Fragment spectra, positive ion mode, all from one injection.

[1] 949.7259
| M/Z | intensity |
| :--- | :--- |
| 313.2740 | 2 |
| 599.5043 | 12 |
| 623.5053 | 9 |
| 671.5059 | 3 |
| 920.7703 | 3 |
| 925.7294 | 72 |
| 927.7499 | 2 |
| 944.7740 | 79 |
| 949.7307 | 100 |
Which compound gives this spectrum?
Best ion formula, uncertain: C61H98NaO6+. (p = 0.57). Elutes at 10.1 min.

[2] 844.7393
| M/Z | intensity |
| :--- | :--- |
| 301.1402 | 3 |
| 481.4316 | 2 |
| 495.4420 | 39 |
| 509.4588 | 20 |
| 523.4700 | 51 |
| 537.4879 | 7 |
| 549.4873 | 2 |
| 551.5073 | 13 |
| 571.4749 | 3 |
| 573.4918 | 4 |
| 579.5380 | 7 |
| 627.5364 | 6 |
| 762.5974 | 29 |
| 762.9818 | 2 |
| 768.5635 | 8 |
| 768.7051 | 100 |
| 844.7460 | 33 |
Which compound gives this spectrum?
Best ion formula, uncertain: C53H98NO6+. (p = 0.82). Elutes at 10.0 min.
Peaks:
- 495.4420: C31H59O4+
- 523.4700: C33H63O4+
- 537.4879: C34H65O4+
- 573.4918: C37H65O4+
- 627.5364: C41H71O4+
- 768.7051: C47H94NO6+ (C6H4 lost)
- 844.7460: C53H98NO6+ precursor

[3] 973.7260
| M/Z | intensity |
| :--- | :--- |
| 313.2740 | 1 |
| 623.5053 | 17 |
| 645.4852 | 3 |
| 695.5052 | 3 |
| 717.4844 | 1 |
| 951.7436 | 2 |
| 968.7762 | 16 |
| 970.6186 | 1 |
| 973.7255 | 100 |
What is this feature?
Best ion formula, uncertain: C63H98NaO6+. Elutes at 9.9 min.
Peaks:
- 717.4844: C47H66NaO4+
- 973.7255: C63H98NaO6+ precursor

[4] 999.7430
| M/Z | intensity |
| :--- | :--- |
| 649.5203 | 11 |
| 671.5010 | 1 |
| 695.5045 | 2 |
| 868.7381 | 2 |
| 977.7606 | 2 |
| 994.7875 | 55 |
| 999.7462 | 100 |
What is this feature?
Best ion formula, uncertain: C65H100NaO6+. This ion alone may not settle the call. Elutes at 10.0 min.

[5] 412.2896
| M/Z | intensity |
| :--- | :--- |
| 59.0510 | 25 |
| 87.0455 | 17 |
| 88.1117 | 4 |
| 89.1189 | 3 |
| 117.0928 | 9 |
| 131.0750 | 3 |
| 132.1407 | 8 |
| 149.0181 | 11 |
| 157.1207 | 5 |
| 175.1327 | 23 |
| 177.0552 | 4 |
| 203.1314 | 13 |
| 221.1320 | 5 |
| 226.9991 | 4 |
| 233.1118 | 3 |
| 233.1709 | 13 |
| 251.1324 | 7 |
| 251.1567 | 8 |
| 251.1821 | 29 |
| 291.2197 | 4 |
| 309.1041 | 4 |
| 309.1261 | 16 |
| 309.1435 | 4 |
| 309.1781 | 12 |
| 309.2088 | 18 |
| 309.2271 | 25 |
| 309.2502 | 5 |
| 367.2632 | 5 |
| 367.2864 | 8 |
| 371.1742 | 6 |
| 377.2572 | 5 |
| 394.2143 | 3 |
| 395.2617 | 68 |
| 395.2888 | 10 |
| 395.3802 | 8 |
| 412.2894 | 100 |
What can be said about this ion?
Precursor loses NH3 to 395.2617. Low-mass fragments fit 88.1117 C5H14N+. Elutes at 9.8 min.

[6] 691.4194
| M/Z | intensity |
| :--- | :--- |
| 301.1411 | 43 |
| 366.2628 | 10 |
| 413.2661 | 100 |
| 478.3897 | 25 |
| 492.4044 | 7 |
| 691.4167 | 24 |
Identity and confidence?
Candidate ion formulas, none certain: C42H59O8+, score 0.17. Elutes at 9.7 min.

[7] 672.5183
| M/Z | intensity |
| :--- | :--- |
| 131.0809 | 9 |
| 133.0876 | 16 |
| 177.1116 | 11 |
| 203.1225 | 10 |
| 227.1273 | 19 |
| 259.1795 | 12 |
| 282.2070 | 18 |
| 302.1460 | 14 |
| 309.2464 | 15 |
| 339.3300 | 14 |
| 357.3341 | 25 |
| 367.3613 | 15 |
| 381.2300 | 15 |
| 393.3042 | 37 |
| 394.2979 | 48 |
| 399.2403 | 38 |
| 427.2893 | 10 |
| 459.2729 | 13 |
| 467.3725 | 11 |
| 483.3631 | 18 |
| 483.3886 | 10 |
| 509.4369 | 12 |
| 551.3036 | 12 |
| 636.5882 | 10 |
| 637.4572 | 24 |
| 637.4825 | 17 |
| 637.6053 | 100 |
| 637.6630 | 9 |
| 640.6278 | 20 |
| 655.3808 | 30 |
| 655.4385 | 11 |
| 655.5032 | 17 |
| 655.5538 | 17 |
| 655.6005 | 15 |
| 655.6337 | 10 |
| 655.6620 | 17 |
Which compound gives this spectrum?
Precursor loses H2O + NH3 to 637.4825. Low-mass fragments fit 131.0809 C5H11N2O2+. Elutes at 9.3 min.

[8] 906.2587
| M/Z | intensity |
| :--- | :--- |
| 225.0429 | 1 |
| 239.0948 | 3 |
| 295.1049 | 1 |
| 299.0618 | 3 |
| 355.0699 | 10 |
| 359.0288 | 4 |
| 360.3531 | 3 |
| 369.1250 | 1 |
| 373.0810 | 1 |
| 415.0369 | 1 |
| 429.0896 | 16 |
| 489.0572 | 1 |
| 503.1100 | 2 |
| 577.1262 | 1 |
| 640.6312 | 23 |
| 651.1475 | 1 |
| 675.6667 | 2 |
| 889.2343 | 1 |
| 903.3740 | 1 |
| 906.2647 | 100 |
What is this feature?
Likely siloxane background ion. A better scan would help confirm this. (p = 0.93). Elutes at 9.3 min.

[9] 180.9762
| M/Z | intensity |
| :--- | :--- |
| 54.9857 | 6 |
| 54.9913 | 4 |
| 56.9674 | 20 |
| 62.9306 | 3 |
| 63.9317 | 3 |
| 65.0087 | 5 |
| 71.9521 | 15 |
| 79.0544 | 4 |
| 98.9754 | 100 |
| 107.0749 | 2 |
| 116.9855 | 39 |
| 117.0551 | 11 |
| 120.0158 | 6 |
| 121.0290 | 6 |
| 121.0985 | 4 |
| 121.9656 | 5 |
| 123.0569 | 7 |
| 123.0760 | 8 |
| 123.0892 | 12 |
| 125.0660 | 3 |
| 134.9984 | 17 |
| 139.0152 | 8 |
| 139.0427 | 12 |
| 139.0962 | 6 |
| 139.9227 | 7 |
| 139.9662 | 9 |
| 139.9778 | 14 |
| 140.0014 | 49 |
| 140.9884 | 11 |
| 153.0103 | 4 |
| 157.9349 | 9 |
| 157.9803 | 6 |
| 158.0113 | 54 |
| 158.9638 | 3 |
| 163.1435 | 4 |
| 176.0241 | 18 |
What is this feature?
Probably not a sample metabolite as such: iron adduct ion, FeC7H9S+. (p = 0.77). Elutes at 9.5 min.

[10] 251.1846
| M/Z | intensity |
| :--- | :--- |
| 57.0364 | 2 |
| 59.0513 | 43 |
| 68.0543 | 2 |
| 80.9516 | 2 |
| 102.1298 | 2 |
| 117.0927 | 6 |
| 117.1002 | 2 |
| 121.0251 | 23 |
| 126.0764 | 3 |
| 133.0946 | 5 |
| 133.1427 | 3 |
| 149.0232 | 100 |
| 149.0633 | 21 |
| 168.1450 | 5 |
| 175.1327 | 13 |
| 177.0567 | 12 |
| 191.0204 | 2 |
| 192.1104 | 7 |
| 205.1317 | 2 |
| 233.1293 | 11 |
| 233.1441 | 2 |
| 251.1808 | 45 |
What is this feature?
Best ion formula, uncertain: C12H27O5+. This spectrum alone may not be enough to confirm it. Much of the strong signal is not assigned to this ion. Elutes at 9.8 min.

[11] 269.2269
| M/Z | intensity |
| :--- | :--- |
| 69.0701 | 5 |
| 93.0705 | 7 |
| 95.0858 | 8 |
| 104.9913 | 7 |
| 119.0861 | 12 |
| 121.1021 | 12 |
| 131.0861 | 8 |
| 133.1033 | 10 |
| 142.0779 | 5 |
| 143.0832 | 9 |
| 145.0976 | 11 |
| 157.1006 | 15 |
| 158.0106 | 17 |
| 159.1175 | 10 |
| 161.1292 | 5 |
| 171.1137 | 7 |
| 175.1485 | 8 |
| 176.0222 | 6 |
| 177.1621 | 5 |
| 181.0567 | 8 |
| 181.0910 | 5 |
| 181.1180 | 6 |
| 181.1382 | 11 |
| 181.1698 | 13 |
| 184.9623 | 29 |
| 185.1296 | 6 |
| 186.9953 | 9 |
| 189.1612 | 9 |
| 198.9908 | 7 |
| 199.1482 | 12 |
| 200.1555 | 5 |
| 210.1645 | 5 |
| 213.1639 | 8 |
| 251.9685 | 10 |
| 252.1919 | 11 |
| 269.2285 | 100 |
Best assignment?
Precursor loses C4H8 to 213.1639. Low-mass fragments fit 159.1175 C12H15+, 131.0861 C10H11+, 121.1021 C9H13+, 119.0861 C9H11+, 95.0858 C7H11+, 93.0705 C7H9+, 69.0701 C5H9+. Elutes at 9.5 min.

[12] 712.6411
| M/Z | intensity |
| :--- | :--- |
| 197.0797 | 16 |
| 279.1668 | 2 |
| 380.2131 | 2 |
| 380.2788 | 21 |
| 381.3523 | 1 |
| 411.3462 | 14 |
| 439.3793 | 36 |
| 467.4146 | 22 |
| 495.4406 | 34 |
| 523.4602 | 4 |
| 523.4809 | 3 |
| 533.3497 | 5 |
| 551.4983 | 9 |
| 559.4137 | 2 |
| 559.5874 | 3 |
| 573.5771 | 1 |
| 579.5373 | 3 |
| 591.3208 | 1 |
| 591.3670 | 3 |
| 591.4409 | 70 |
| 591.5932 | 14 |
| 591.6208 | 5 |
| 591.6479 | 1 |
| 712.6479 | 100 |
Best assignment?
Best ion formula, uncertain: C43H86NO6+. Class: Glycerolipids. (p = 0.75). Elutes at 9.4 min.
Peaks:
- 197.0797: C10H13O4+
- 380.2788: C22H38NO4+
- 411.3462: C25H47O4+
- 439.3793: C27H51O4+
- 495.4406: C31H59O4+
- 712.6479: C43H86NO6+ precursor

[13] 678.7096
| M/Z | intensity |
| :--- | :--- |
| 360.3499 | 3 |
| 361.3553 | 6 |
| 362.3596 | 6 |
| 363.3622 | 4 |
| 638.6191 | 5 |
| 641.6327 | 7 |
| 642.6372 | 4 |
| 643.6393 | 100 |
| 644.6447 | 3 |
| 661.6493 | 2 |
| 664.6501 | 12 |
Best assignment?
Likely inorganic or metal-containing ion. (p = 0.80). Elutes at 9.2 min.

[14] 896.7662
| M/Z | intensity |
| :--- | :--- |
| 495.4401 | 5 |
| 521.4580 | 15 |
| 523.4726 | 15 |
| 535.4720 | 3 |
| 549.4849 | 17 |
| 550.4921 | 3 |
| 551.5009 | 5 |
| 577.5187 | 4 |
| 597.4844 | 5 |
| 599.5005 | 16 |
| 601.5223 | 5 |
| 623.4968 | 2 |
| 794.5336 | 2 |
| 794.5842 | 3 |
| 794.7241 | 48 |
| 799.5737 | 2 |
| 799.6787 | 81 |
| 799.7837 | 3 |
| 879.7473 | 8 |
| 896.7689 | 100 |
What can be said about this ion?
Best ion formula, uncertain: C57H102NO6+. Class: Glycerolipids. (p = 0.75). Elutes at 10.0 min.
Peaks:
- 495.4401: C31H59O4+
- 521.4580: C33H61O4+
- 523.4726: C33H63O4+
- 549.4849: C35H65O4+
- 551.5009: C35H67O4+
- 577.5187: C37H69O4+
- 597.4844: C39H65O4+
- 599.5005: C39H67O4+
- 601.5223: C39H69O4+
- 794.7241: C49H96NO6+ (C8H6 lost)
- 799.6787: C51H91O6+ (C6H11N lost)
- 879.7473: C57H99O6+ (NH3 lost)
- 896.7689: C57H102NO6+ precursor

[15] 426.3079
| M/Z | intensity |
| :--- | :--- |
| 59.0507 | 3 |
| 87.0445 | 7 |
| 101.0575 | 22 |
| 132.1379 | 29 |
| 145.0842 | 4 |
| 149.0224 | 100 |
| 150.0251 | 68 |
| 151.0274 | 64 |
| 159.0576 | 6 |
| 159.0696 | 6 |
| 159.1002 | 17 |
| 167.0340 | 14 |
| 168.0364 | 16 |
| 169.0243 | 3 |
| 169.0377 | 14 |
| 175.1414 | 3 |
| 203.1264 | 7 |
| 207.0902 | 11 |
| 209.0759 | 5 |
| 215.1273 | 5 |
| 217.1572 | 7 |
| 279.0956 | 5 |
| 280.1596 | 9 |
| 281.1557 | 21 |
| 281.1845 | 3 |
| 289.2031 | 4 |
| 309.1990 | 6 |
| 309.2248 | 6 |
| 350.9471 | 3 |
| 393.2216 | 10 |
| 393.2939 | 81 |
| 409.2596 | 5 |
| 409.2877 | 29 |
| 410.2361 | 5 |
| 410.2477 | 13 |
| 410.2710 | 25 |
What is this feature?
Low-mass fragments fit 132.1379 C7H18NO+, 87.0445 C4H7O2+. Elutes at 9.2 min.

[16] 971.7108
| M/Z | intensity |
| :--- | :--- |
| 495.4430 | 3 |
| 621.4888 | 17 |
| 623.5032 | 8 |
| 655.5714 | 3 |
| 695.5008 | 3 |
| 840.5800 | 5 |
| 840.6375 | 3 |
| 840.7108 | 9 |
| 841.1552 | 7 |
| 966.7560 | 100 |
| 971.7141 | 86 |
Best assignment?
Best ion formula, uncertain: C63H96NaO6+. This ion alone may not settle the call. Elutes at 9.8 min.

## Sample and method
Organism: Mus musculus
This injection: method: QTOF positive mode; time: 1 year old; sex: male; material: retinal tissue; genotype: ABCA1/ABCG1 double knockout, RPE specific (Tyrosinase Cre)
Project: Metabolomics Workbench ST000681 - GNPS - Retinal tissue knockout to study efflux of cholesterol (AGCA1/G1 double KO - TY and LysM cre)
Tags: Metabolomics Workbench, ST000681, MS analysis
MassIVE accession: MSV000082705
